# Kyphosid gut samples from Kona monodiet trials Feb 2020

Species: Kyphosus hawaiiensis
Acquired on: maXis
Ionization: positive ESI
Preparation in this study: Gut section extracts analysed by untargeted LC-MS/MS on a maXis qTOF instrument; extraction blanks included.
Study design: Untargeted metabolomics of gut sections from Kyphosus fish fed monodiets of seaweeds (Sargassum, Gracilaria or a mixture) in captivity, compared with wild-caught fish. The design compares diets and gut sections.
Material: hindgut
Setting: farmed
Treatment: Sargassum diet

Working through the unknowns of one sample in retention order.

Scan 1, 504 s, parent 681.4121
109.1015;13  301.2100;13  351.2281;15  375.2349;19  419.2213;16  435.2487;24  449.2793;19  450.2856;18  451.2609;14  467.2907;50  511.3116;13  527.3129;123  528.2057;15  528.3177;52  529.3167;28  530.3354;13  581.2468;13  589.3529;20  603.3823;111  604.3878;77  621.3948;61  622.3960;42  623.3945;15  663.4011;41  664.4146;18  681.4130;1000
Losses from the precursor: H2O to 663.4011. Fragments: 663.4011 C42H56NaO5+, 467.2907 C31H40NaO2+, 449.2793 C31H38NaO+, 435.2487 C26H36NaO4+, 351.2281 C22H32NaO2+, 109.1015 C8H13+. Likely Fucoxanthin, CC(=O)OC1CC(C)(C)C(=C=CC(C)=CC=CC(C)=CC=CC=C(C)C=CC=C(C)C(=O)CC23OC2(C)CC(O)CC3(C)C)C(C)(O)C1 (C42H58O6, [M+Na]+). Likely class: Prenol lipids. Estimated probability 0.79.
Candidates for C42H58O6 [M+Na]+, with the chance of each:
Fucoxanthin, CC(=O)OC1CC(C)(C)C(=C=CC(C)=CC=CC(C)=CC=CC=C(C)C=CC=C(C)C(=O)CC23OC2(C)CC(O)CC3(C)C)C(C)(O)C1: 0.79
CC(=O)OC1CC(C)(C)C2(C=CC(C)=CC=CC(C)=CC=CC=C(C)C=CC=C(C)C(=O)CC34OC3(C)CC(O)CC4(C)C)OC2(C)C1: 0.03
other: 0.18

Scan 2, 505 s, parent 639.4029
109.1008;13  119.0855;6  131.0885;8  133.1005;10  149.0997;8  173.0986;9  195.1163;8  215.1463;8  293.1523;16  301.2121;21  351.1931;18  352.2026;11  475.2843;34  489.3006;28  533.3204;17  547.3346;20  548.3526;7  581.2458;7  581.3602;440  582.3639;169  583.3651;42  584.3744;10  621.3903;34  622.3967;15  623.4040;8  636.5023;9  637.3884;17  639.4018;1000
Candidate ion formulas, none certain: C37H55N2O7+, score 0.62. If right, neutral C37H54N2O7, [M+H]+. If C37H55N2O7+: assigned ions: 581.3602 C34H49N2O6+, 475.2843 C31H39O4+. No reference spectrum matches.

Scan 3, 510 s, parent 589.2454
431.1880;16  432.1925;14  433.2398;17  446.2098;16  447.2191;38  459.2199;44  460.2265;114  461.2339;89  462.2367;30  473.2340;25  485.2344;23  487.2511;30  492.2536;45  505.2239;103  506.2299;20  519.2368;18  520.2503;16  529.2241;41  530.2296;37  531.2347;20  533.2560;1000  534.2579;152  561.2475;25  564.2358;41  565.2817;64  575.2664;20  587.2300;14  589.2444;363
Ion C35H33N4O5+, likely [M+H]+ of C35H32N4O5; structure open. Likely class: Tetrapyrroles and derivatives. This scan alone may not settle the call. Estimated probability 0.80.
Candidates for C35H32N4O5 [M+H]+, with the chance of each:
C=Cc1c(C)c2cc3nc(c4c5[nH]c(cc6nc(cc1[nH]2)C(C)=C6CC)c(C)c5C(=O)C4C(=O)OC)C(C=CC(=O)O)=C3C: 0.28
other: 0.72

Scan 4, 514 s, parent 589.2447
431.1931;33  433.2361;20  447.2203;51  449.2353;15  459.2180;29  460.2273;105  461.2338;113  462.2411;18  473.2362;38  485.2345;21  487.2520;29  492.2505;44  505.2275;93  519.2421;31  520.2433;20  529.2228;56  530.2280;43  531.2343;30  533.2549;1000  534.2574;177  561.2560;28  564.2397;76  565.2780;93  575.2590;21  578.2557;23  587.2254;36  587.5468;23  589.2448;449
Ion C35H33N4O5+, likely [M+H]+ of C35H32N4O5; structure open. Likely class: Tetrapyrroles and derivatives. This scan alone may not settle the call. Estimated probability 0.83.
Candidates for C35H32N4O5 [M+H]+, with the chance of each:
C=Cc1c(C)c2cc3nc(c4c5[nH]c(cc6nc(cc1[nH]2)C(C)=C6CC)c(C)c5C(=O)C4C(=O)OC)C(C=CC(=O)O)=C3C: 0.31
other: 0.69

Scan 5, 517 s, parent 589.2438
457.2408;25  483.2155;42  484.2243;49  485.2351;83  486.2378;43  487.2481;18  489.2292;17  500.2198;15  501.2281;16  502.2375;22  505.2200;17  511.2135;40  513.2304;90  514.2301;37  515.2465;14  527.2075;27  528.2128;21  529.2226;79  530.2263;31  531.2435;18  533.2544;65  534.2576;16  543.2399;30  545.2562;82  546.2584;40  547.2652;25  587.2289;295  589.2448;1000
Losses from the precursor: C2H4O2 to 529.2226. Fragments: 545.2562 C34H33N4O3+, 529.2226 C33H29N4O3+, 513.2304 C33H29N4O2+, 485.2351 C32H29N4O+. Ion formula probably C35H33N4O5+. Estimated probability 0.58.
Candidates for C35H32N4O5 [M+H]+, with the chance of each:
C=Cc1c(C)c2cc3nc(c4c5[nH]c(cc6nc(cc1[nH]2)C(C)=C6CC)c(C)c5C(=O)C4C(=O)OC)C(C=CC(=O)O)=C3C: 0.47
other: 0.53

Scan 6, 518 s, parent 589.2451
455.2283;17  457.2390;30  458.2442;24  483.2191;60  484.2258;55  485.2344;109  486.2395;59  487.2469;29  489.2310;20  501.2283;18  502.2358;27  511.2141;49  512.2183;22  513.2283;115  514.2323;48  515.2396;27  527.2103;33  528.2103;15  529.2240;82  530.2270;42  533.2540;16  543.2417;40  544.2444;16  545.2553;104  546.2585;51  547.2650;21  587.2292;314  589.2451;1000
Losses from the precursor: CO2 to 545.2553, C2H4O2 to 529.2240. Assigned ions: 545.2553 C34H33N4O3+, 513.2283 C33H29N4O2+. Ion formula probably C35H33N4O5+. Estimated probability 0.58.
Candidates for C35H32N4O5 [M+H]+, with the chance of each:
C=Cc1c(C)c2cc3nc(c4c5[nH]c(cc6nc(cc1[nH]2)C(C)=C6CC)c(C)c5C(=O)C4C(=O)OC)C(C=CC(=O)O)=C3C: 0.47
other: 0.53

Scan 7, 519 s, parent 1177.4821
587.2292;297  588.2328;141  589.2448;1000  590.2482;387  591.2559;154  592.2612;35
Ion formula probably C70H65N8O10+. This ion alone may not settle the call. Some main peaks are unassigned, so the spectrum may be mixed.

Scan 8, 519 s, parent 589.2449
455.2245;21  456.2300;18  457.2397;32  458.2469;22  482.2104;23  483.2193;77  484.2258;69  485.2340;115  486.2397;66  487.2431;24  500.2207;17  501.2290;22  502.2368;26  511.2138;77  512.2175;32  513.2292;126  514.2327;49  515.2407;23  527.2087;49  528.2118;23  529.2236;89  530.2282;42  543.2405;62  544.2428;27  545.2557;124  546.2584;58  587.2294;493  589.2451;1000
Losses from the precursor: C2H4O2 to 529.2236. Assigned ions: 545.2557 C34H33N4O3+, 529.2236 C33H29N4O3+, 513.2292 C33H29N4O2+, 511.2138 C33H27N4O2+, 484.2258 C34H30NO2+, 483.2193 C32H27N4O+. Ion formula probably C35H33N4O5+. Estimated probability 0.58.
Candidates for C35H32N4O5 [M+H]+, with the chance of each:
C=Cc1c(C)c2cc3nc(c4c5[nH]c(cc6nc(cc1[nH]2)C(C)=C6CC)c(C)c5C(=O)C4C(=O)OC)C(C=CC(=O)O)=C3C: 0.47
other: 0.53

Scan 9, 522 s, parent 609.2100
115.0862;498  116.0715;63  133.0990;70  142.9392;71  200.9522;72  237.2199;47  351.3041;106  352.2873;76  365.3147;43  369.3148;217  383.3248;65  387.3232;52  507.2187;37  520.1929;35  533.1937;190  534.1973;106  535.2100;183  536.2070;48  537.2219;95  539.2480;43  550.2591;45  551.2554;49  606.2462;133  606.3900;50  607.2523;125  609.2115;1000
Low-mass fragments fit 116.0715 C5H10NO2+, 115.0862 C5H11N2O+. No confident formula. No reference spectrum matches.

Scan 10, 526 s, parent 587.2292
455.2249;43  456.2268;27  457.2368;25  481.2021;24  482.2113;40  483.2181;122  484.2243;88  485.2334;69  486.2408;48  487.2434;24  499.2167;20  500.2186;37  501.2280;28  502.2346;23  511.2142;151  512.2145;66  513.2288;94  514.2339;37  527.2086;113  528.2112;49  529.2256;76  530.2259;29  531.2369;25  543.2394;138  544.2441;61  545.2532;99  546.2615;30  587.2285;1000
Losses from the precursor: CO2 to 543.2394, C2H2O3 to 513.2288, C3H2O3 to 501.2280. No confident formula. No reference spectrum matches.

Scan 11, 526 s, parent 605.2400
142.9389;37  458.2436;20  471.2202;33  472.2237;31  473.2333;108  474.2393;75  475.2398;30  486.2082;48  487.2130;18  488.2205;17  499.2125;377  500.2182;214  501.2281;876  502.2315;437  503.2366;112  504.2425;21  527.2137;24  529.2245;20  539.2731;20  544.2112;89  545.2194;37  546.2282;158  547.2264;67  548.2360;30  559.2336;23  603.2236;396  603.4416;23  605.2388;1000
Fragment formulas: 545.2194 C33H29N4O4+, 500.2182 C29H30N3O5+, 486.2082 C33H28NO3+. Ion formula probably C35H33N4O6+. Likely class: Tetrapyrroles and derivatives. Estimated probability 0.54.
Candidates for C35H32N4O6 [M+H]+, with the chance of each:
C=Cc1c(C)c2cc3nc(c4c5[nH]c(cc6nc(cc1[nH]2)C(C)=C6CC)c(C)c5C(=O)C4(O)C(=O)OC)C(C=CC(=O)O)=C3C: 0.42
other: 0.58

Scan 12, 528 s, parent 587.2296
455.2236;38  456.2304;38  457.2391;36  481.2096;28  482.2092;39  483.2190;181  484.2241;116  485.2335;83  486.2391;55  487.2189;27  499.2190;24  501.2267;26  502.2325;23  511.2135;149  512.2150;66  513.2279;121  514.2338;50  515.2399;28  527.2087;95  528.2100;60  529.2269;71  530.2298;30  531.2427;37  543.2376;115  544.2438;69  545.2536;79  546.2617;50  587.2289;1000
Losses from the precursor: CO2 to 543.2376, C2H4O2 to 527.2087, C2H2O3 to 513.2279, C3H2O3 to 501.2267. No confident formula. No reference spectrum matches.

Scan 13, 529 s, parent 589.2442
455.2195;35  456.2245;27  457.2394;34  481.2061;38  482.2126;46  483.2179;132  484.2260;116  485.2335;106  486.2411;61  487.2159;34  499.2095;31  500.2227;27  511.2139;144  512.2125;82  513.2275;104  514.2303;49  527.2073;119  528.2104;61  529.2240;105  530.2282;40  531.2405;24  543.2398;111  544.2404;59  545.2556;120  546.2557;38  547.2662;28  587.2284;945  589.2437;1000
Fragment formulas: 545.2556 C34H33N4O3+, 543.2398 C34H31N4O3+, 529.2240 C33H29N4O3+, 527.2073 C33H27N4O3+, 511.2139 C33H27N4O2+, 484.2260 C34H30NO2+. Ion formula probably C35H33N4O5+. Estimated probability 0.58.
Candidates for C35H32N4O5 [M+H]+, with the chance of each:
C=Cc1c(C)c2cc3nc(c4c5[nH]c(cc6nc(cc1[nH]2)C(C)=C6CC)c(C)c5C(=O)C4C(=O)OC)C(C=CC(=O)O)=C3C: 0.47
other: 0.53

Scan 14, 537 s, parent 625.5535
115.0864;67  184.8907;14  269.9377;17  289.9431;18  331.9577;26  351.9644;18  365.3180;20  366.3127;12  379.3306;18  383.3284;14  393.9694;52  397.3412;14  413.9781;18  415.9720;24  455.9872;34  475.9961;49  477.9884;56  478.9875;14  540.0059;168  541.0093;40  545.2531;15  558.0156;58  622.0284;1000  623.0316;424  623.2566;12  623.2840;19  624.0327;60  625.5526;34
Ion formula C37H73N2O5+; adduct and structure open. Some main peaks are unassigned, so the spectrum may be mixed.

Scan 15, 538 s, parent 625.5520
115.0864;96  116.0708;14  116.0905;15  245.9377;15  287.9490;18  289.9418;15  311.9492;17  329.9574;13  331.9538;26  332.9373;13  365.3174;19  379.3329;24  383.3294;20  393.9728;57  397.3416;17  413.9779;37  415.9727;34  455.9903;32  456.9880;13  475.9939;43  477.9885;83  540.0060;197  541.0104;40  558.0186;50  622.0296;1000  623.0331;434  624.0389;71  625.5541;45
Ion formula C37H73N2O5+; adduct and structure open. Some main peaks are unassigned, so the spectrum may be mixed.
